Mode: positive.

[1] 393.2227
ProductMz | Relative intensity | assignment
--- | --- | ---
188.0710 | 100 | C11H10NO2+
205.0978 | 80 | C11H13N2O2+
309.1834 | 53 | C16H25N2O4+ loss of CH8O4
357.2043 | 47 | C17H29N2O6+ loss of 2 H2O
375.2141 | 37 | C17H31N2O7+ loss of H2O
230.1394 | 18 | C11H20NO4+
146.0598 | 16 | C9H8NO+
147.0791 | 16 | 
189.0745 | 15 | 
339.1949 | 12 | 
86.0959 | 11 | C5H12N+
164.1097 | 11 | 
223.0666 | 10 | 
110.0714 | 9 | 
391.2209 | 9 | 
84.0810 | 9 | C5H10N+
358.2038 | 8 | 
250.1173 | 8 | 
310.1901 | 8 | 
118.0649 | 8 | C8H8N+
231.1701 | 8 | C11H23N2O3+
206.1036 | 7 | 
244.1273 | 7 | 
143.0737 | 7 | 
150.0905 | 7 | 
311.2054 | 7 | C14H31O7+ loss of C3H2N2O
273.1396 | 6 | 
216.1238 | 6 | C10H18NO4+
Assignment: Tentative composition C17H33N2O8+. This scan alone may not settle the call. Eluted at 1.5 min.

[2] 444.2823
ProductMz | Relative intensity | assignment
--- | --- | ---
444.2849 | 100 | C20H38N5O6+ precursor
188.0733 | 75 | 
229.1545 | 72 | C11H21N2O3+
205.0975 | 39 | C11H13N2O2+
442.2448 | 27 | 
146.0587 | 18 | C7H6N4+•
129.1017 | 17 | C6H13N2O+
86.0971 | 11 | C5H12N+
189.0751 | 11 | 
144.0809 | 10 | C10H10N+
316.1931 | 10 | 
220.0987 | 10 | C15H12N2+•
84.0427 | 7 | 
217.1172 | 7 | 
426.2667 | 7 | 
199.1823 | 7 | 
203.0820 | 7 | C11H11N2O2+
118.0657 | 6 | C8H8N+
136.0779 | 6 | 
107.0605 | 6 | C6H7N2+
245.1226 | 6 | 
84.0794 | 6 | 
117.0587 | 6 | 
170.0617 | 5 | 
242.1940 | 5 | 
230.1587 | 5 | 
113.0932 | 5 | 
159.0901 | 5 | 
Assignment: Likely formula C20H37N5O6 ([M+H]+, ion C20H38N5O6+). Eluted at 1.4 min.

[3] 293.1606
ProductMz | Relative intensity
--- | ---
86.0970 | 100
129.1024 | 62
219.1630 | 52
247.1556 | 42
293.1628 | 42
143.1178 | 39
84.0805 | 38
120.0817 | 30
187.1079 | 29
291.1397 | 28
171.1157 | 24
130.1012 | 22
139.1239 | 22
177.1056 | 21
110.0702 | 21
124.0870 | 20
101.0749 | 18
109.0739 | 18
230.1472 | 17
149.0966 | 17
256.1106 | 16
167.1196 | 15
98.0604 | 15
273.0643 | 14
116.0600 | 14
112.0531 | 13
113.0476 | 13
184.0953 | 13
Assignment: Mass differences fit CH2O2 to 247.1556. Fragments with one fitting formula: 139.1239 C8H15N2+, 120.0817 C8H10N+, 86.0970 C5H12N+, 84.0805 C5H10N+. Commonly read as 120.0817 (phenylalanine immonium), 86.0970 (leucine or isoleucine immonium), 84.0805 (lysine or pipecolate immonium), though other structures fit. Formula candidates: C14H21N4O3+ 0.10. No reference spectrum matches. Eluted at 1.7 min.

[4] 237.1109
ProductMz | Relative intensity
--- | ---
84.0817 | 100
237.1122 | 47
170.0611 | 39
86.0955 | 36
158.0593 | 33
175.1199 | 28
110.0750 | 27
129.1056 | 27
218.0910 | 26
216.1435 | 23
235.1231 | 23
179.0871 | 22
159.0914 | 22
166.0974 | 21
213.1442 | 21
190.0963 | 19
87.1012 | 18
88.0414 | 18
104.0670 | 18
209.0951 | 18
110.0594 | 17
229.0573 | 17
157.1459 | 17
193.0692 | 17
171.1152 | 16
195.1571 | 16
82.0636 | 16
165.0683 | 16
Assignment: Fragments with one fitting formula: 166.0974 C8H12N3O+, 159.0914 C10H11N2+, 84.0817 C5H10N+. Commonly read as 159.0914 (tryptophan immonium), 84.0817 (lysine or pipecolate immonium), though other structures fit. No confident formula. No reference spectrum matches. Eluted at 1.7 min.

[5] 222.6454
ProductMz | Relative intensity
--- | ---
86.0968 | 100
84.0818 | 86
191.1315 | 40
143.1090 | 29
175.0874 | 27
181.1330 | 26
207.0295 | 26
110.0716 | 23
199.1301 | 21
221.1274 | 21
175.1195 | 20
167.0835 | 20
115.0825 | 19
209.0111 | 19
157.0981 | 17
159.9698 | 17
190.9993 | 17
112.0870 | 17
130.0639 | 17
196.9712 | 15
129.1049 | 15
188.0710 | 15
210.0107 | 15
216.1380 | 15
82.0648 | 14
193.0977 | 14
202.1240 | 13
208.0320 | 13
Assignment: No confident formula. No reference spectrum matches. Eluted at 1.4 min.

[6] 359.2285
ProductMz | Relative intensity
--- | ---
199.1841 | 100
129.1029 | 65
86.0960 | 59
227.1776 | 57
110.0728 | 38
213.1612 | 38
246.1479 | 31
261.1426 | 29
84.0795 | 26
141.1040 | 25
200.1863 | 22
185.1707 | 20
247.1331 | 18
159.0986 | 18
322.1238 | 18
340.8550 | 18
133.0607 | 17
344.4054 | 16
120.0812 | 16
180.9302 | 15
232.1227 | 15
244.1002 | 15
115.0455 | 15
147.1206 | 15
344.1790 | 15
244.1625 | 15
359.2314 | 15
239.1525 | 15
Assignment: The ion is C16H31N4O5+. This scan alone may not settle the call. Eluted at 1.6 min.

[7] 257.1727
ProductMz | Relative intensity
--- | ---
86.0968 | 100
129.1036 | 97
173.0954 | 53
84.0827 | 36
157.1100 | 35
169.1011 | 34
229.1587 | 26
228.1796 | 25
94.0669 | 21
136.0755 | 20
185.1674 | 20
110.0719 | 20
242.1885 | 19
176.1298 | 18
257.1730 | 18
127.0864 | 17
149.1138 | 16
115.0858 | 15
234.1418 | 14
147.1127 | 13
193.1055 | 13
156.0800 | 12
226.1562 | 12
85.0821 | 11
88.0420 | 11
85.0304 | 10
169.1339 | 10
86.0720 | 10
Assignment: Fragments with one fitting formula: 86.0968 C5H12N+. Commonly read as 86.0968 (leucine or isoleucine immonium), though other structures fit. No confident formula. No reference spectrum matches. Eluted at 1.4 min.

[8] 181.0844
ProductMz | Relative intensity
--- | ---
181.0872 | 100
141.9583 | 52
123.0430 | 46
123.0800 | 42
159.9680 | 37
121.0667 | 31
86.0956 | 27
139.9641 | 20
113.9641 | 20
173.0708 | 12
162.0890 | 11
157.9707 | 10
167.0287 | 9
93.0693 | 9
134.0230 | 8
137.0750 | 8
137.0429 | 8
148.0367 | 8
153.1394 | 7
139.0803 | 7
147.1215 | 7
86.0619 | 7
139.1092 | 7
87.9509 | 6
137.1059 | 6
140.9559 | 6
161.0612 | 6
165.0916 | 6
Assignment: Fragments with one fitting formula: 93.0693 C7H9+. No confident formula. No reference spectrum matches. Eluted at 1.6 min.

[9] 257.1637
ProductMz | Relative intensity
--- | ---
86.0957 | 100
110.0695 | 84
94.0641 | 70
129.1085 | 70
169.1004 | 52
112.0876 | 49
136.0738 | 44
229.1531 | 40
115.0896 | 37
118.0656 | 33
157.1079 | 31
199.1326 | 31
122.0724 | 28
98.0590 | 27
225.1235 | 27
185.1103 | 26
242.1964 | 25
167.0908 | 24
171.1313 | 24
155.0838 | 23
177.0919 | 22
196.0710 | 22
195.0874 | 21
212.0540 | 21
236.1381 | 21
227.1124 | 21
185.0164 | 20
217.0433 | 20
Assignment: Fragments with one fitting formula: 118.0656 C8H8N+, 86.0957 C5H12N+. Commonly read as 86.0957 (leucine or isoleucine immonium), though other structures fit. No confident formula. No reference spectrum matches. Eluted at 1.5 min.

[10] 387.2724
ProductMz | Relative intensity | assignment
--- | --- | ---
387.2732 | 100 | C17H35N6O4+ precursor
188.0716 | 42 | C11H10NO2+
146.0600 | 17 | C9H8NO+
205.0978 | 14 | C11H13N2O2+
112.0878 | 11 | C5H10N3+
385.2166 | 8 | 
215.1412 | 7 | 
370.2472 | 7 | C17H32N5O4+ loss of NH3
118.0667 | 6 | 
225.0454 | 6 | 
169.1352 | 5 | 
130.0667 | 5 | 
86.0967 | 5 | C5H12N+
207.0346 | 5 | 
140.0825 | 4 | C6H10N3O+
385.2471 | 4 | 
129.1022 | 4 | C6H13N2O+
223.0669 | 4 | 
216.1396 | 4 | C14H18NO+
211.1540 | 4 | 
147.0635 | 4 | 
157.1088 | 4 | C6H13N4O+
110.0698 | 3 | 
88.0764 | 3 | C4H10NO+
328.2227 | 3 | C16H30N3O4+ loss of CH5N3
98.0609 | 3 | C5H8NO+
119.0671 | 3 | 
272.1651 | 3 | 
Assignment: Likely formula C17H34N6O4 ([M+H]+, ion C17H35N6O4+). Class: Polypeptides. Eluted at 1.4 min.

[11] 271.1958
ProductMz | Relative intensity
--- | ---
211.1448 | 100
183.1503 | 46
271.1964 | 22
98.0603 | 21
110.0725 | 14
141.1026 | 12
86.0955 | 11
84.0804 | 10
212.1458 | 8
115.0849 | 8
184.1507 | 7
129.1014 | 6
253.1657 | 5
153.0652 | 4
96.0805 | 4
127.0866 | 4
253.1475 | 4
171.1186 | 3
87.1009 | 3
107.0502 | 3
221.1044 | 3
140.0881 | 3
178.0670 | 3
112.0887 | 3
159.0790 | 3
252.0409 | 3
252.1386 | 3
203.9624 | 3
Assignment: Tentative composition C12H24N5O2+. What was isolated is the M+1 isotope of that ion. Eluted at 1.6 min.

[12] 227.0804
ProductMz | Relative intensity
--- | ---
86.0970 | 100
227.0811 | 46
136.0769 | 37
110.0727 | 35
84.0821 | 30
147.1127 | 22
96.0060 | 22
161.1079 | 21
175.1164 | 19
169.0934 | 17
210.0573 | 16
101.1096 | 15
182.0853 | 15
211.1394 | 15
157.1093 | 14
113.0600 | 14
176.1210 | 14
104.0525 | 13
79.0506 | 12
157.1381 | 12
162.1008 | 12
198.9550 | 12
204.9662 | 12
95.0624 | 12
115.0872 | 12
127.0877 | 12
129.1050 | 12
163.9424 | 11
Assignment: Tentative composition C11H12N2NaO2+. Another ion of the same compound would help confirm this. Eluted at 1.4 min.

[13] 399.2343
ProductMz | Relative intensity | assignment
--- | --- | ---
399.2365 | 100 | C17H31N6O5+ precursor
188.0721 | 70 | C11H10NO2+
205.0974 | 22 | C11H13N2O2+
146.0613 | 15 | C9H8NO+
110.0716 | 11 | C5H8N3+
118.0658 | 10 | C8H8N+
129.1011 | 8 | 
197.1277 | 8 | 
129.0662 | 7 | C5H9N2O2+
112.0859 | 6 | 
229.1541 | 6 | C11H21N2O3+
86.0972 | 6 | C5H12N+
315.1328 | 6 | 
189.0758 | 5 | 
142.0682 | 5 | 
117.0700 | 4 | C9H9+
287.1478 | 4 | C10H19N6O4+
175.1212 | 4 | 
230.1160 | 4 | 
130.0659 | 4 | C9H8N+
170.0614 | 4 | C11H8NO+
206.0975 | 4 | 
381.2172 | 3 | 
116.0705 | 3 | C5H10NO2+
120.0795 | 3 | 
84.0442 | 3 | C4H6NO+
223.1563 | 3 | C11H19N4O+
397.1945 | 3 | 
Assignment: Tentatively Pyroglutamylisoleucylarginine, CCC(C)C(NC(=O)C1CCC(=O)N1)C(=O)NC(CCCN=C(N)N)C(=O)O or a related isomer (C17H30N6O5, [M+H]+). Eluted at 1.5 min.

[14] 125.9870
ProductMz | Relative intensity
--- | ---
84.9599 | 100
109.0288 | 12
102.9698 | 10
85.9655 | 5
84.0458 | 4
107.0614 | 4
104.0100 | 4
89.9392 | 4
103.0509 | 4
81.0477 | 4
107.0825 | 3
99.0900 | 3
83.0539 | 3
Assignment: Likely calcium adduct ion: CaC3H4NO2+. Eluted at 1.4 min.

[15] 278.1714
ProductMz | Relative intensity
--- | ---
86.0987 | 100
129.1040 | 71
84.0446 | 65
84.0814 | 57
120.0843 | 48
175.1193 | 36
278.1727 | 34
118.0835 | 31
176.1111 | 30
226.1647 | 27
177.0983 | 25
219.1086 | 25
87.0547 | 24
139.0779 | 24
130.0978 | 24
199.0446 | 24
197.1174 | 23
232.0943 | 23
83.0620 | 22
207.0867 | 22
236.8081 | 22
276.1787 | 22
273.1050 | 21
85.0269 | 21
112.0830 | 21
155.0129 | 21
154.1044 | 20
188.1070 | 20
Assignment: Tentative composition C11H24N3O5+. Another ion of the same compound would help confirm this. Much of the strong signal is not assigned to this ion. Eluted at 1.5 min.

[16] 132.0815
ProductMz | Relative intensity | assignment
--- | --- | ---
132.0817 | 100 | C9H10N+ precursor
117.0577 | 18 | C8H7N+•
115.0544 | 11 | C9H7+ loss of NH3
130.0681 | 4 | 
113.9624 | 2 | 
84.9592 | 2 | 
105.0696 | 2 | C8H9+ loss of HCN
105.0063 | 2 | 
116.0482 | 2 | 
104.0477 | 1 | 
118.0626 | 1 | 
108.0175 | 1 | 
103.0525 | 1 | 
113.0643 | 1 | 
117.0896 | 1 | 
118.9830 | 1 | 
115.1083 | 1 | 
Assignment: The ion is C9H10N+. This scan alone may not settle the call. Eluted at 1.4 min.

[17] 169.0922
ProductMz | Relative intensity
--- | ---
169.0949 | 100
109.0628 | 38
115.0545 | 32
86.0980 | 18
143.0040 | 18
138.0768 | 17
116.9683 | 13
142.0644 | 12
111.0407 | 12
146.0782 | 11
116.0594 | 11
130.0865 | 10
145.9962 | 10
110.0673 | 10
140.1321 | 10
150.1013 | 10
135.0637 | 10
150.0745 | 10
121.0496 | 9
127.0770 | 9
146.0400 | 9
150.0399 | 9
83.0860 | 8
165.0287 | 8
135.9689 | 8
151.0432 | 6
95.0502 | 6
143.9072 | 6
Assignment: No confident formula. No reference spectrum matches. Eluted at 1.6 min.

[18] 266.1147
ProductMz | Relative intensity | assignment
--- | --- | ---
266.1145 | 100 | C12H16N3O4+ precursor
248.1039 | 44 | C12H14N3O3+ loss of H2O
202.0987 | 36 | C11H12N3O+ loss of CH2O2 + H2O
220.1086 | 16 | C11H14N3O2+ loss of CH2O2
236.1042 | 10 | C11H14N3O3+ loss of CH2O
190.0983 | 9 | C10H12N3O+ loss of C2H4O3
188.0720 | 7 | C11H10NO2+ loss of CH6N2O2
86.0966 | 7 | C5H12N+
110.0724 | 6 | 
249.1054 | 6 | 
95.0618 | 6 | 
203.1029 | 5 | 
176.0827 | 4 | C9H10N3O+ loss of C3H6O3
177.0906 | 4 | C11H13O2+ loss of CH3N3O2
164.0816 | 4 | C8H10N3O+
205.0986 | 4 | C11H13N2O2+ loss of CH3NO2
191.1051 | 4 | 
192.1157 | 3 | 
129.1026 | 3 | C6H13N2O+
106.0279 | 3 | C6H4NO+
84.0795 | 3 | 
80.0492 | 3 | C5H6N+
81.0331 | 3 | C5H5O+
124.0448 | 3 | 
78.0338 | 2 | C5H4N+
164.1175 | 2 | C9H14N3+
120.0799 | 2 | 
237.1051 | 2 | 
Assignment: Likely formula C12H15N3O4 ([M+H]+, ion C12H16N3O4+). Eluted at 1.4 min.

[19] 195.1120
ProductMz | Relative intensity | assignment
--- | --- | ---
195.1134 | 100 | C10H15N2O2+ precursor
86.0966 | 29 | C5H12N+
132.1034 | 8 | 
112.0893 | 6 | 
135.0460 | 6 | 
123.0451 | 5 | C7H7O2+ loss of C3H8N2
157.1084 | 5 | 
169.1362 | 5 | 
120.0811 | 4 | C8H10N+ loss of C2H5NO2
98.0628 | 4 | 
118.0896 | 4 | 
155.1183 | 4 | 
152.1200 | 4 | 
95.0860 | 3 | C7H11+
92.0666 | 3 | 
89.0664 | 3 | 
186.1010 | 3 | 
115.0935 | 3 | 
85.0649 | 3 | C5H9O+
182.0174 | 3 | 
135.1174 | 3 | 
149.0950 | 3 | 
140.0186 | 3 | 
167.0490 | 3 | 
134.0394 | 2 | 
97.0759 | 2 | C5H9N2+ loss of C5H6O2
133.0771 | 2 | C8H9N2+ loss of C2H6O2
90.9497 | 2 | 
Assignment: Likely formula C10H14N2O2 ([M+H]+, ion C10H15N2O2+). This scan alone may not settle the call. Eluted at 1.5 min.

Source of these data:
Species: Eggerthella lenta
Instrument: maXis
Preparation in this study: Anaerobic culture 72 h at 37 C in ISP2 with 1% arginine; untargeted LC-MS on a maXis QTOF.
Setting: anaerobic, 37 C
Method: maXis
Strain: 14A
Medium: ISP2 with 1% arginine
Time: 72 h
Project: UCSF E lenta cultures of 30 isolates
